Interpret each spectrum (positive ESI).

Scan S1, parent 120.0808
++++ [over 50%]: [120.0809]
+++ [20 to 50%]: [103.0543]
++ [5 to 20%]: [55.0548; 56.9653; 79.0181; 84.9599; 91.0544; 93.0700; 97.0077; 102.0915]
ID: Composition C8H10N+; not identified further. tR 0.6 min.

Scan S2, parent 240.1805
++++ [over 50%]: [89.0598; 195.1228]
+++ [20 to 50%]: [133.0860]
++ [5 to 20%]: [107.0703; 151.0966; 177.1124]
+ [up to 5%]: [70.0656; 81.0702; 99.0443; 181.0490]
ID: [M+NH4]+ of C10H22O5, probably 3,6,9,12-Tetraoxatetradecan-1-ol, CCOCCOCCOCCOCCO. Class: Organooxygen compounds. tR 0.6 min.
Ranked candidates for C10H22O5 [M+NH4]+: 3,6,9,12-Tetraoxatetradecan-1-ol, CCOCCOCCOCCOCCO (72%); other (28%)
Annotated peaks: 195.1228: C8H19O5+ (loss of C2H7N); 177.1124: C8H17O4+ (loss of C2H9NO); 151.0966: C6H15O4+ (*OCCOCCOCCO); 107.0703: C4H11O3+ (*OCCOCCO); 89.0598: C4H9O2+

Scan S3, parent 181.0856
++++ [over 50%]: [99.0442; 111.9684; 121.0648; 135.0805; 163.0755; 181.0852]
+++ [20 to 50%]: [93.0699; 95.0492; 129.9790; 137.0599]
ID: Losses from the precursor: H2O to 163.0755, CH2O2 to 135.0805, C2H4O2 to 121.0648. Fragments with one fitting formula: 93.0699 C7H9+. No formula scored well. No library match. tR 0.6 min.

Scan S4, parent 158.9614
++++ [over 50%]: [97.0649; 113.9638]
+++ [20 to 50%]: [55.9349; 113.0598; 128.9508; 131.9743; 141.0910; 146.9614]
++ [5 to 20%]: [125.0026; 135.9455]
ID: Likely inorganic or metal-containing ion. tR 0.6 min.

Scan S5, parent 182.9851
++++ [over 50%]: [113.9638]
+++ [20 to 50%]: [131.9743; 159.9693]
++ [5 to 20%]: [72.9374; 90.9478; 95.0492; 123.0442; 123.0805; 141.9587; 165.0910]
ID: Probably not a sample metabolite as such: iron adduct ion, FeC5H7N2O2+. This scan alone may not settle the call. tR 0.6 min.

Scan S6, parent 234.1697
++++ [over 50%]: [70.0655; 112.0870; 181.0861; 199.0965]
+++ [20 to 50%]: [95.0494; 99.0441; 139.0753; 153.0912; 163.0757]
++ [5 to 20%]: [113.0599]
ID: Ion formula probably C11H24NO4+. This scan alone may not settle the call. tR 0.6 min.
Annotated peaks: 153.0912: C9H13O2+ (loss of C2H11NO2); 139.0753: C8H11O2+ (loss of C3H13NO2); 113.0599: C6H9O2+; 99.0441: C5H7O2+; 95.0494: C6H7O+

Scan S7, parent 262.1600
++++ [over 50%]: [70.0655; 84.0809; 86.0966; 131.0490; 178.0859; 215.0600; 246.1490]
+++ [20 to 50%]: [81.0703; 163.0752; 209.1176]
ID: Fragments with one fitting formula: 86.0966 C5H12N+, 84.0809 C5H10N+, 81.0703 C6H9+, 70.0655 C4H8N+. Commonly read as 86.0966 (leucine or isoleucine immonium), 84.0809 (lysine or pipecolate immonium), 70.0655 (proline immonium), though other structures fit. No formula scored well. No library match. tR 0.6 min.

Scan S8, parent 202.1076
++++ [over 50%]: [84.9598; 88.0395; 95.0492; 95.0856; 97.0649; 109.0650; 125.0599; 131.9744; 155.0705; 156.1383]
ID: Ion formula probably C9H16NO4+. tR 0.6 min.
Annotated peaks: 155.0705: C8H11O3+ (loss of CH5NO); 125.0599: C7H9O2+ (loss of C2H7NO2); 109.0650: C7H9O+ (loss of C2H7NO3); 97.0649: C6H9O+; 95.0856: C7H11+; 95.0492: C6H7O+

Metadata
Organism: Homo sapiens
Instrument: Q Exactive
Sample metadata: material: anal region; extract: ethanol-water (9:1); method: C18 positive ESI, Q Exactive; clinical group: healthy
Data set: Amerindians UrbanizationGradient
Accession: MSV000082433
